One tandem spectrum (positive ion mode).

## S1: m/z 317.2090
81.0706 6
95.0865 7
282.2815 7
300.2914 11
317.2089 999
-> Ion formula probably C18H30NaO3+. This scan alone may not settle the call. RT 5.2 min.

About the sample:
Organism: Zea mays with Bacillus subtilis
Acquired on: Q-Exactive
Preparation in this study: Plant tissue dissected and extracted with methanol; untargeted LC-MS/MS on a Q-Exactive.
Material: corn plant tissue
Extract: methanol
Treatment: Bacillus subtilis inoculation
Study: Corn-Bacillus Interaction V
Repository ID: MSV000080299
